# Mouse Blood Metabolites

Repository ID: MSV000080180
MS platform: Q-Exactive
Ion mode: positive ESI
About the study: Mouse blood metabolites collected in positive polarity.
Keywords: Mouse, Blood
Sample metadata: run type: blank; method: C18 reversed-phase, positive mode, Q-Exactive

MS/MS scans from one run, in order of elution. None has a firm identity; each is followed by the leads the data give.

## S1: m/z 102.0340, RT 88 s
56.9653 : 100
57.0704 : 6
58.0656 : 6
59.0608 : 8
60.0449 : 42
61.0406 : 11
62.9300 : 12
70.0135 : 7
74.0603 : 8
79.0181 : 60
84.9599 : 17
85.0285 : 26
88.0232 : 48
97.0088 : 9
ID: Unassigned.

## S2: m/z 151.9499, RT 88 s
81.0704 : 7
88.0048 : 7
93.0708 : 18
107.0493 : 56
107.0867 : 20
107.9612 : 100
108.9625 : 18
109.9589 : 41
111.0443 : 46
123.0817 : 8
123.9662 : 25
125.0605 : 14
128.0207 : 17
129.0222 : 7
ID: Likely inorganic or metal-containing ion. This scan alone may not settle the call. (p = 0.78)

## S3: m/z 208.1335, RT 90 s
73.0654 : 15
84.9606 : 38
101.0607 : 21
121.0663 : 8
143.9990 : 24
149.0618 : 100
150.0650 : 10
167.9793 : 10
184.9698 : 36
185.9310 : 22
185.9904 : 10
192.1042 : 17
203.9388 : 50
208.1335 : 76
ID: Ion formula probably C12H18NO2+.

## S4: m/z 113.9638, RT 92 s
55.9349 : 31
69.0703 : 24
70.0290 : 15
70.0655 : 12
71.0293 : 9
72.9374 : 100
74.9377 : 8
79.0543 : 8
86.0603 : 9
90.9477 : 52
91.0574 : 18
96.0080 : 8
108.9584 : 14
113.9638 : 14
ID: Reads as iron adduct ion (FeC2H4NO+). (p = 0.97)

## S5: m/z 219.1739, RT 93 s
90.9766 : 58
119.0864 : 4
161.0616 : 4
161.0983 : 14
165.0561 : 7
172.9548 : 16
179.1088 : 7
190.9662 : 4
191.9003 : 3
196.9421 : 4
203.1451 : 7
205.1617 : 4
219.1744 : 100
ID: Ion formula probably C15H23O+.

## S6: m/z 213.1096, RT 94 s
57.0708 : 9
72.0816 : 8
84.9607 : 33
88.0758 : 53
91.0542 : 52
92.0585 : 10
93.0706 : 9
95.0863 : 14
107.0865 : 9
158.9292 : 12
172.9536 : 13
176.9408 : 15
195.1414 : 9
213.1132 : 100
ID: Fragments with one fitting formula: 88.0758 C4H10NO+, 72.0816 C4H10N+, 57.0708 C4H9+.

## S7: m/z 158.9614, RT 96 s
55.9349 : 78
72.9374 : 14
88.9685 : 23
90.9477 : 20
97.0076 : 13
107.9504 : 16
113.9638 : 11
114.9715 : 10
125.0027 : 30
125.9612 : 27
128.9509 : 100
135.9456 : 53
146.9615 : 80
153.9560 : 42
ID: Likely inorganic or metal-containing ion. (p = 0.80)

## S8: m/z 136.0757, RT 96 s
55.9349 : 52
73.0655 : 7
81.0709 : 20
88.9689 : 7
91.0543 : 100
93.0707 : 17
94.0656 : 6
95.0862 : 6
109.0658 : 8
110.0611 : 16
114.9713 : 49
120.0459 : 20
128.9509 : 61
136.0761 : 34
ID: Ion formula probably C8H10NO+. (p = 0.76).
Assigned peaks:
- 81.0709 = C6H9+ (C2HNO lost)
- 91.0543 = C7H7+ (CH3NO lost)
- 93.0707 = C7H9+ (HNCO lost)
- 94.0656 = C6H8N+ (C2H2O lost)
- 109.0658 = C7H9O+ (HCN lost)
- 110.0611 = C6H8NO+ (C2H2 lost)
- 120.0459 = C7H6NO+ (CH4 lost)
- 136.0761 = C8H10NO+ precursor

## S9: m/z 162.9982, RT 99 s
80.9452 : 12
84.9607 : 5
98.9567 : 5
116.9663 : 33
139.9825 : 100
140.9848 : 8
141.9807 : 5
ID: Likely inorganic or metal-containing ion. (p = 0.80)

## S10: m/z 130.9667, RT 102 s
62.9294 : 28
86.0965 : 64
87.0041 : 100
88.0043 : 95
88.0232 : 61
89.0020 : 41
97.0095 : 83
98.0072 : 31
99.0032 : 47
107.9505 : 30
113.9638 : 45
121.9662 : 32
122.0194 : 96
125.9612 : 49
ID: Reads as iron adduct ion (FeC2H5NO2+). This scan alone may not settle the call. (p = 0.95)

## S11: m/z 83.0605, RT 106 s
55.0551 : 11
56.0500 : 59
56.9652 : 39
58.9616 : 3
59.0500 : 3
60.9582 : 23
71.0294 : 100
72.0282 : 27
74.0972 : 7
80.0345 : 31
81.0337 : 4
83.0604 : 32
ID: Precursor loses HCN to 56.0500. Fragments with one fitting formula: 56.0500 C3H6N+, 55.0551 C4H7+.

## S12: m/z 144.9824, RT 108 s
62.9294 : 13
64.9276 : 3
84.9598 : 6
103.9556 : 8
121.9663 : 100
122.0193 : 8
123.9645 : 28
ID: Likely inorganic or metal-containing ion. (p = 0.80)

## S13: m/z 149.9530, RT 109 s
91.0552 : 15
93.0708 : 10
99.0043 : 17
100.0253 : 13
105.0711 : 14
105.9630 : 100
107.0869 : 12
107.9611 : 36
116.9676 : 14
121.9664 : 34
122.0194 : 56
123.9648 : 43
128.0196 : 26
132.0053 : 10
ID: Likely inorganic or metal-containing ion. (p = 0.80)

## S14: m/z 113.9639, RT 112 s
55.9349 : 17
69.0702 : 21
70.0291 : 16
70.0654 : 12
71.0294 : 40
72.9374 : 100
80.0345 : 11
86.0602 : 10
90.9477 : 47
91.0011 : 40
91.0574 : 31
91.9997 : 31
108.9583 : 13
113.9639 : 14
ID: Reads as iron adduct ion (FeC2H4NO+). This scan alone may not settle the call. (p = 0.93)

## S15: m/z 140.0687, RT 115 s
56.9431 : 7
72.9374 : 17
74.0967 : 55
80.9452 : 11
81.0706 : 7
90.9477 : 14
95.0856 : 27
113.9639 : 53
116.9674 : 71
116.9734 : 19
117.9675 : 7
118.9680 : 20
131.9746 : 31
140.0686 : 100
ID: Ion formula probably C5H11NNaO2+. The call may need more than this one scan. Some main peaks are unassigned, so the spectrum may be mixed.

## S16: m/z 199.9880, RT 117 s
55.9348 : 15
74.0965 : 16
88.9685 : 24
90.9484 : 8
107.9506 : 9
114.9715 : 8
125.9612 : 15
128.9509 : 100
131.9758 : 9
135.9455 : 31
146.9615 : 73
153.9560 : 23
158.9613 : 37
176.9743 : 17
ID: Likely inorganic or metal-containing ion. (p = 0.80)

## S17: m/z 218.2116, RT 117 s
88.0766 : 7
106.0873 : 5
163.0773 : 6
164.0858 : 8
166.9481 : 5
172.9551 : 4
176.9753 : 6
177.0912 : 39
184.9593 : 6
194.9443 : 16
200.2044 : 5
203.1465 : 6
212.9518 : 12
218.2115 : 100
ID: Composition C12H28NO2+; not identified further.

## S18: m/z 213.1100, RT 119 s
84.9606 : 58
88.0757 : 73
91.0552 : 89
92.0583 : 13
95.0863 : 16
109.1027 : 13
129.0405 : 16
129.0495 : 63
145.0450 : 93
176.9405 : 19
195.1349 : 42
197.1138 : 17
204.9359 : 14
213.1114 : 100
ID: Fragments with one fitting formula: 88.0757 C4H10NO+.

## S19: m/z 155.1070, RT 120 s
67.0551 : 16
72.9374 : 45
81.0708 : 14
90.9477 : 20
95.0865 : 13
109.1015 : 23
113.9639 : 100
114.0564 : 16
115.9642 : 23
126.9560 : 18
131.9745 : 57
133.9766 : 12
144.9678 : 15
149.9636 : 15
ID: Composition C9H15O2+; not identified further. This scan alone may not settle the call. Some main peaks are unassigned, so the spectrum may be mixed.

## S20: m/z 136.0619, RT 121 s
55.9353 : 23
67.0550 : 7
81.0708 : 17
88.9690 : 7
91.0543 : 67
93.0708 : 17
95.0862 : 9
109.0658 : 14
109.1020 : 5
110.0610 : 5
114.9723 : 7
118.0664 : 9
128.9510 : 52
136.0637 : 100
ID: Ion formula probably C5H6N5+. The call may need more than this one scan. Some main peaks are unassigned, so the spectrum may be mixed.

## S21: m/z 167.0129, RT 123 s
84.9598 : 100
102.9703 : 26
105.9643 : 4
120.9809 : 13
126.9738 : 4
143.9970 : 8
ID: Likely inorganic or metal-containing ion. (p = 0.80)

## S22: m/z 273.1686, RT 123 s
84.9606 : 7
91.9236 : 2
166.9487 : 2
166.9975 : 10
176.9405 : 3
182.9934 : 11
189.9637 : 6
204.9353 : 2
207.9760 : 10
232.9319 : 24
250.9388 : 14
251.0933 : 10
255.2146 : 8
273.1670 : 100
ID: Ion formula probably C12H26NaO5+. This ion alone may not settle the call.

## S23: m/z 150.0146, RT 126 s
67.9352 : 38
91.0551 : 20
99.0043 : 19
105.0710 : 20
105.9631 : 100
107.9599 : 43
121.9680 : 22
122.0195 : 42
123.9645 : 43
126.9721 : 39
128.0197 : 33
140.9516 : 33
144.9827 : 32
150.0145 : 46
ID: Precursor loses CO to 122.0195.

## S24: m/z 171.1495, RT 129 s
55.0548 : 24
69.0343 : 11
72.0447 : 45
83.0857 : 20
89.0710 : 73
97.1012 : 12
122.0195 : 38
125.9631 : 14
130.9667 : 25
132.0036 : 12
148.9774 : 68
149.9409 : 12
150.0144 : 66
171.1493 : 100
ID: Composition C9H19N2O+; not identified further. This scan alone may not settle the call.

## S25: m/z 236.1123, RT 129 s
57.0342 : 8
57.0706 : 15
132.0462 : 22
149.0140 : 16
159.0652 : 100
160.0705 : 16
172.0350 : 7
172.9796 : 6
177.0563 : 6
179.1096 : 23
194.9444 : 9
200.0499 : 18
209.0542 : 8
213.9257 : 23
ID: Composition C9H18NO6+; not identified further. This scan alone may not settle the call. (p = 0.98).
Assigned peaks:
- 57.0342 = C3H5O+
- 57.0706 = C4H9+
- 159.0652 = C7H11O4+ (C2H7NO2 lost)

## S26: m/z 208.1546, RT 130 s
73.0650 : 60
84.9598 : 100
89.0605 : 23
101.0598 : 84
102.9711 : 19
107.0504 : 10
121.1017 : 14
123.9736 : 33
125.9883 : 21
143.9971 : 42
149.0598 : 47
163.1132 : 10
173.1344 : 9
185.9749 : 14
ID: Ion formula probably C9H22NO4+. The call may need more than this one scan. Some main peaks are unassigned, so the spectrum may be mixed.

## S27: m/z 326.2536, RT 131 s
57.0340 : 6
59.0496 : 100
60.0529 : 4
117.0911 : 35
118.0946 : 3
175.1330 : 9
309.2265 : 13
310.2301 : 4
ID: [M+NH4]+ of C15H32O6, probably PPG (5), CC(O)COC(C)COC(C)COC(C)COC(C)CO. (p = 0.71).
Possible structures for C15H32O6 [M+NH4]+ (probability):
- PPG (5), CC(O)COC(C)COC(C)COC(C)COC(C)CO 0.71
- OCCCOCCCOCCCOCCCOCCCO 0.09
- CC(O)COCC(C)OC(C)COCC(C)OC(C)CO 0.03
- other 0.17
Assigned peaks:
- 57.0340 = C3H5O+
- 59.0496 = C3H7O+
- 117.0911 = C6H13O2+
- 175.1330 = C9H19O3+
- 309.2265 = C15H33O6+ (NH3 lost)

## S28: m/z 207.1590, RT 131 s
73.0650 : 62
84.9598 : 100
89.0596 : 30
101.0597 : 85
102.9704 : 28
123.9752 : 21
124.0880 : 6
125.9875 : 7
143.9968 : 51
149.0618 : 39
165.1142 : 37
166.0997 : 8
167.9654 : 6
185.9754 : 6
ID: Ion formula probably C10H23O4+. Some main peaks are unassigned, so the spectrum may be mixed.

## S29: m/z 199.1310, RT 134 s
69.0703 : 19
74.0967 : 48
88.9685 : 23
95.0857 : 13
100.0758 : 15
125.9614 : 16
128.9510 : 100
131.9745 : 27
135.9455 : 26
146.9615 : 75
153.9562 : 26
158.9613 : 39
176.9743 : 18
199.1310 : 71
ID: Ion formula probably C9H20NaO3+. This ion alone may not settle the call. Some main peaks are unassigned, so the spectrum may be mixed.
